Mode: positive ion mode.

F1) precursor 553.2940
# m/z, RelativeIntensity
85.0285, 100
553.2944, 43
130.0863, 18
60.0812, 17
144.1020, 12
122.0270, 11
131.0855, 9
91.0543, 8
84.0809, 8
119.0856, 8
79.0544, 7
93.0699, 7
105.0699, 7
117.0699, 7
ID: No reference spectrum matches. Ranked ion formulas (unconfirmed): C28H45N2O7S+ (score 0.43, explains 100%). By mass alone: 144.1020 C7H14NO2+, 131.0855 C10H11+, 130.0863 C6H12NO2+, 119.0856 C9H11+, 117.0699 C9H9+, 105.0699 C8H9+, 93.0699 C7H9+, 91.0543 C7H7+, 85.0285 C4H5O2+, 84.0809 C5H10N+, 79.0544 C6H7+, 60.0812 C3H10N+. Elutes at 4.7 min.

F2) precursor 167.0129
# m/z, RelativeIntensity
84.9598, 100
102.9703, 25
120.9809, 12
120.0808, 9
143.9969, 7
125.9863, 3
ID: Likely calcium adduct ion: CaC5H7N2O2+. Elutes at 4.7 min.

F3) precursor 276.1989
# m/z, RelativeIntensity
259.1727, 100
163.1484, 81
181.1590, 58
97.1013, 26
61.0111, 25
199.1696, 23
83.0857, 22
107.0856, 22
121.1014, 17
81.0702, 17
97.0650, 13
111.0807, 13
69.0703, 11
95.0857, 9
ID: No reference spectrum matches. Ranked ion formulas (unconfirmed): C14H30NO2S+ (score 0.86, explains 93%). Top candidate: [M+H]+ of C14H29NO2S. If C14H30NO2S+: peaks explained: 259.1727 C14H27O2S+, 199.1696 C12H23O2+, 181.1590 C12H21O+, 163.1484 C12H19+, 121.1014 C9H13+, 111.0807 C7H11O+, 107.0856 C8H11+, 97.1013 C7H13+, 97.0650 C6H9O+, 95.0857 C7H11+, 83.0857 C6H11+, 81.0702 C6H9+, 69.0703 C5H9+, 61.0111 C2H5S+. Losses from the precursor: NH3 to 259.1727. Elutes at 4.8 min.

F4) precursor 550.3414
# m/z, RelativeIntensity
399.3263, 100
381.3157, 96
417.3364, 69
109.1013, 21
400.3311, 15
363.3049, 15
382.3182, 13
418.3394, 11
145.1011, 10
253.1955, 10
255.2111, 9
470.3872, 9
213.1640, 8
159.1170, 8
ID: Ion C27H52NO8S+, likely [M+NH4]+ of C27H48O8S; structure open. Elutes at 4.8 min.

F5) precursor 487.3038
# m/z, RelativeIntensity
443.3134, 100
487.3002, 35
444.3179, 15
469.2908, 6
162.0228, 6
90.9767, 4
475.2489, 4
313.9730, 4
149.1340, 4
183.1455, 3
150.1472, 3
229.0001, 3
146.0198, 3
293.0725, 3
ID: Tentative composition C27H44NaO6+. Elutes at 4.8 min.
Peak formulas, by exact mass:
  m/z 487.3002 precursor
  m/z 469.2908 C27H42NaO5+ loss of H2O
  m/z 443.3134 C26H44NaO4+ loss of CO2

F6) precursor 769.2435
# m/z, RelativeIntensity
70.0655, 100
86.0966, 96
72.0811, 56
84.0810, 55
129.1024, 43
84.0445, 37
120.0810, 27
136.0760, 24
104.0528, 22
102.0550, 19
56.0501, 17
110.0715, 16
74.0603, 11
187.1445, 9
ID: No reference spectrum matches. Formula: undetermined. By mass alone: 136.0760 C8H10NO+, 129.1024 C6H13N2O+, 120.0810 C8H10N+, 110.0715 C5H8N3+, 102.0550 C4H8NO2+, 86.0966 C5H12N+, 84.0810 C5H10N+, 84.0445 C4H6NO+, 74.0603 C3H8NO+, 72.0811 C4H10N+, 70.0655 C4H8N+, 56.0501 C3H6N+. Elutes at 4.9 min.

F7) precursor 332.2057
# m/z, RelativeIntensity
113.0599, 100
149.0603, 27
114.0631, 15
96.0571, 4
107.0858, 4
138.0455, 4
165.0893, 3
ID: Tentative composition C16H30NO6+. Elutes at 4.9 min.
Peak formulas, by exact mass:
  m/z 149.0603 C9H9O2+
  m/z 113.0599 C6H9O2+
Possible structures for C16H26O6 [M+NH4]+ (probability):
  C=C(C)C(=O)OCCOCCCCOCCOC(=O)C(=C)C, p=0.38
  other, p=0.62

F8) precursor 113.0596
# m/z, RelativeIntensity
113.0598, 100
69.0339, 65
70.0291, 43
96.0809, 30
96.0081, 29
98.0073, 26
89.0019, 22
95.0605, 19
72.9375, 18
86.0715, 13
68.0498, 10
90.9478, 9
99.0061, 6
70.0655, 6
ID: Composition C6H9O2+; not identified further. A better scan would help confirm this. Elutes at 4.9 min.
